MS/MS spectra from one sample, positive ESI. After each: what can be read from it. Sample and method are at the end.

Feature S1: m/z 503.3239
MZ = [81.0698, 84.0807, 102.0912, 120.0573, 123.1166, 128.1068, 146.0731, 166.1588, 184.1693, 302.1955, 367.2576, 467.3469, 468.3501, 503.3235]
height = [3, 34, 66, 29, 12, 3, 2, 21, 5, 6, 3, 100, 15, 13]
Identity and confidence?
Losses from the precursor: HCl to 467.3469. Small ions: 166.1588 C11H20N+, 123.1166 C9H15+, 102.0912 C5H12NO+, 84.0807 C5H10N+. Retention time: 2.7 min.

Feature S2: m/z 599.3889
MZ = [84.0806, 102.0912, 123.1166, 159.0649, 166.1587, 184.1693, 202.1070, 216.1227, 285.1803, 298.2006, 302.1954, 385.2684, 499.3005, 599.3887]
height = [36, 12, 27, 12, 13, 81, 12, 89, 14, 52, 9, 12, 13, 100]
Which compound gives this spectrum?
Best ion formula, uncertain: C31H55N2O9+. Retention time: 2.7 min.
Peak formulas, by exact mass: 599.3887: C31H55N2O9+ precursor; 499.3005: C25H43N2O8+ loss of C6H12O; 385.2684: C20H37N2O5+; 302.1954: C15H28NO5+; 298.2006: C16H28NO4+; 285.1803: C14H25N2O4+; 216.1227: C10H18NO4+; 202.1070: C9H16NO4+; 184.1693: C11H22NO+; 166.1587: C11H20N+; 159.0649: C7H11O4+; 123.1166: C9H15+; 102.0912: C5H12NO+; 84.0806: C5H10N+

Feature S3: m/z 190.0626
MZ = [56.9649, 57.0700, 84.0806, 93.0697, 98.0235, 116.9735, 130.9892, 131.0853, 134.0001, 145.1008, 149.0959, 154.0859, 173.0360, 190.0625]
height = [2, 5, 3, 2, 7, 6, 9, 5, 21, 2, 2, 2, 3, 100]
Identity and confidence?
C8H13ClNO2+; most likely C8H12ClNO2 as [M+H]+. No structure assigned. Retention time: 2.7 min.
Peak formulas, by exact mass: 190.0625: C8H13ClNO2+ precursor; 173.0360: C8H10ClO2+ loss of NH3; 154.0859: C8H12NO2+ loss of HCl; 134.0001: C4H5ClNO2+ loss of C4H8; 130.9892: C5H4ClO2+ loss of C3H9N; 116.9735: C4H2ClO2+ loss of C4H11N; 98.0235: C4H4NO2+ loss of C4H9Cl; 93.0697: C7H9+ loss of CH4ClNO2; 84.0806: C5H10N+ loss of C3H3ClO2; 57.0700: C4H9+ loss of C4H4ClNO2

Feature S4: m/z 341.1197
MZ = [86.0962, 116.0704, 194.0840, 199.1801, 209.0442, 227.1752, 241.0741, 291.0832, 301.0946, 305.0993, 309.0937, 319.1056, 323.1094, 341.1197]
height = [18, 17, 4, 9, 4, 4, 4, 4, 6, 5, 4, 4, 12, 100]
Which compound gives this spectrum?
Losses from the precursor: H2O to 323.1094, CH4O to 309.0937, 2 H2O to 305.0993. Small ions: 116.0704 C5H10NO2+, 86.0962 C5H12N+. Retention time: 2.8 min.

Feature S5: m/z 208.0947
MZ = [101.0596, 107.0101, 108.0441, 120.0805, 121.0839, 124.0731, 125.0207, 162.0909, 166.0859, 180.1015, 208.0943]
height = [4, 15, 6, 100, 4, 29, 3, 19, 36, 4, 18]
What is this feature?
Small ions: 120.0805 C8H10N+, 108.0441 C6H6NO+. Retention time: 2.8 min.

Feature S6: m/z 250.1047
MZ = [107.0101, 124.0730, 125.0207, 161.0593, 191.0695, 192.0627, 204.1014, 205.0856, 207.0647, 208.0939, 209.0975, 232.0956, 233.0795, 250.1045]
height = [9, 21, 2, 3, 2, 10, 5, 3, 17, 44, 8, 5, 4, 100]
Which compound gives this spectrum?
C11H17NNaO4+; most likely C11H17NO4 as [M+Na]+. No structure assigned. Retention time: 2.9 min.
Peak formulas, by exact mass: 250.1045: C11H17NNaO4+ precursor; 208.0939: C9H15NNaO3+ loss of C2H2O; 192.0627: C8H11NNaO3+ loss of C3H6O; 191.0695: C11H11O3+ loss of H6NNaO; 161.0593: C10H9O2+ loss of CH8NNaO2; 125.0207: C4H6NaO3+ loss of C7H11NO; 124.0730: C5H11NNaO+ loss of C6H6O3; 107.0101: C4H4NaO2+ loss of C7H13NO2

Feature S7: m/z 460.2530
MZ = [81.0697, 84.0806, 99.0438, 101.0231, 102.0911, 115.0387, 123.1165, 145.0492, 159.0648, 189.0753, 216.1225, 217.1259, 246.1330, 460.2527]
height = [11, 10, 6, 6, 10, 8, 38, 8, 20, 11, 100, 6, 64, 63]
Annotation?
Best ion formula, uncertain: C22H38NO9+. Retention time: 3.0 min.
Peak formulas, by exact mass: 460.2527: C22H38NO9+ precursor; 246.1330: C11H20NO5+; 216.1225: C10H18NO4+; 189.0753: C8H13O5+; 159.0648: C7H11O4+; 145.0492: C6H9O4+; 123.1165: C9H15+; 115.0387: C5H7O3+; 102.0911: C5H12NO+; 101.0231: C4H5O3+; 99.0438: C5H7O2+; 84.0806: C5H10N+; 81.0697: C6H9+

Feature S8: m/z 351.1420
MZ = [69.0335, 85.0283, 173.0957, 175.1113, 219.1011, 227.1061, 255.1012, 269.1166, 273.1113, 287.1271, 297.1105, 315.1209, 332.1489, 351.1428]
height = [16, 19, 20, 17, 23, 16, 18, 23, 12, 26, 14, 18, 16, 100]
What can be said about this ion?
Losses from the precursor: 2 H2O to 315.1209, CH2O2 + H2O to 287.1271, C5H8O4 to 219.1011, C6H8O6 to 175.1113. Small ions: 85.0283 C4H5O2+, 69.0335 C4H5O+. Retention time: 3.0 min.

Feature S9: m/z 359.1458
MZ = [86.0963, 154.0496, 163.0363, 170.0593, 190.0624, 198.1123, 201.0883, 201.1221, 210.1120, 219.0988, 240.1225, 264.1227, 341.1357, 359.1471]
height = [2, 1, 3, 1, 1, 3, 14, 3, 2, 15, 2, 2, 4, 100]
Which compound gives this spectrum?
Losses from the precursor: H2O to 341.1357. Small ions: 154.0496 C7H8NO3+, 86.0963 C5H12N+. Retention time: 3.1 min.

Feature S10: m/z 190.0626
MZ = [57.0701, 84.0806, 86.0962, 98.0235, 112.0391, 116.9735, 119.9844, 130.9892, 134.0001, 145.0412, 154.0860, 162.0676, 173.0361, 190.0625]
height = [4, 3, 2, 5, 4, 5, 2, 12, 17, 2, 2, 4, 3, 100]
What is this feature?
C8H13ClNO2+; most likely C8H12ClNO2 as [M+H]+. No structure assigned. Retention time: 3.1 min.
Peak formulas, by exact mass: 190.0625: C8H13ClNO2+ precursor; 173.0361: C8H10ClO2+ loss of NH3; 162.0676: C7H13ClNO+ loss of CO; 154.0860: C8H12NO2+ loss of HCl; 145.0412: C7H10ClO+ loss of CH3NO; 134.0001: C4H5ClNO2+ loss of C4H8; 130.9892: C5H4ClO2+ loss of C3H9N; 119.9844: C3H3ClNO2+ loss of C5H10; 116.9735: C4H2ClO2+ loss of C4H11N; 112.0391: C5H6NO2+ loss of C3H7Cl; 98.0235: C4H4NO2+ loss of C4H9Cl; 86.0962: C5H12N+ loss of C3HClO2; 84.0806: C5H10N+ loss of C3H3ClO2; 57.0701: C4H9+ loss of C4H4ClNO2

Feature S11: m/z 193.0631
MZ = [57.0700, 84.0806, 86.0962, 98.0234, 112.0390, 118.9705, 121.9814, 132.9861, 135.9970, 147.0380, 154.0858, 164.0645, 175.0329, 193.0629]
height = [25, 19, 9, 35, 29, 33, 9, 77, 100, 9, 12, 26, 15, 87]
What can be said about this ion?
Small ions: 86.0962 C5H12N+, 84.0806 C5H10N+, 57.0700 C4H9+. Retention time: 3.1 min.

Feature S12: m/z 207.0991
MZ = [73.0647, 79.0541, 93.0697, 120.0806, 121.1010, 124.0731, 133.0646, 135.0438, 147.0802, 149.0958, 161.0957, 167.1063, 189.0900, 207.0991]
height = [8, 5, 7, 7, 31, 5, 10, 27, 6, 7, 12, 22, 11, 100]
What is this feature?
Small ions: 93.0697 C7H9+, 79.0541 C6H7+, 73.0647 C4H9O+. Tentative formulas, best first: C10H16NaO3+ 0.08. Retention time: 3.1 min.

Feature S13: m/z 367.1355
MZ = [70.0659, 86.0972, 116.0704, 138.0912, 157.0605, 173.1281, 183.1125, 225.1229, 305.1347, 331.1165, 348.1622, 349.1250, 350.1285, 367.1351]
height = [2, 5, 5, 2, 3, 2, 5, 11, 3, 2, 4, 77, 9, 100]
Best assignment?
Best ion formula, uncertain: C16H24NaO8+. A better scan would help confirm this. Retention time: 3.2 min.
Peak formulas, by exact mass: 367.1351: C16H24NaO8+ precursor; 349.1250: C16H22NaO7+ loss of H2O; 305.1347: C15H22NaO5+ loss of CH2O3

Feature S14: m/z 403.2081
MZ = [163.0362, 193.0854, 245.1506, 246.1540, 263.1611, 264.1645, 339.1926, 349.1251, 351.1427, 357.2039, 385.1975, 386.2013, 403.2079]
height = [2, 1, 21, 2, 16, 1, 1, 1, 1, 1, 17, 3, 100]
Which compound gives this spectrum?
C21H32NaO6+; most likely C21H32O6 as [M+Na]+. No structure assigned. Retention time: 3.2 min.
Peak formulas, by exact mass: 403.2079: C21H32NaO6+ precursor; 385.1975: C21H30NaO5+ loss of H2O; 263.1611: C14H24NaO3+ loss of C7H8O3; 245.1506: C14H22NaO2+ loss of C7H10O4; 193.0854: C11H13O3+; 163.0362: C7H8NaO3+

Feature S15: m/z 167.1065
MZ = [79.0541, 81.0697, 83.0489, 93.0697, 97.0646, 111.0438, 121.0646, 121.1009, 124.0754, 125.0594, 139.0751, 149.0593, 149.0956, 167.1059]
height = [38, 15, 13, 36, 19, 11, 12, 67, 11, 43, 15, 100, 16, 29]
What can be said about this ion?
C10H15O2+; most likely C10H14O2 as [M+H]+. No structure assigned. Retention time: 3.3 min.
Peak formulas, by exact mass: 167.1059: C10H15O2+ precursor; 149.0956: C10H13O+ loss of H2O; 139.0751: C8H11O2+ loss of C2H4; 125.0594: C7H9O2+ loss of C3H6; 121.0646: C8H9O+ loss of C2H6O; 111.0438: C6H7O2+ loss of C4H8; 97.0646: C6H9O+ loss of C4H6O; 93.0697: C7H9+ loss of C3H6O2; 83.0489: C5H7O+ loss of C5H8O; 81.0697: C6H9+ loss of C4H6O2; 79.0541: C6H7+ loss of C4H8O2

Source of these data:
Source: Alternaria
Acquired on: Q Exactive
Study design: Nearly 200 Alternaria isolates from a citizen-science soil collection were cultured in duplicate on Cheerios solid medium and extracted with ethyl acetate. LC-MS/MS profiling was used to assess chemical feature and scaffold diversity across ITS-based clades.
Material: fungal culture extract
Method: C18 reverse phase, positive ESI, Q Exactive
Time: 3 weeks
Extract: ethyl acetate
Study: Chemical and Genetic Fungal Diversity
Keywords: LCMS, ALTERNARIA
Repository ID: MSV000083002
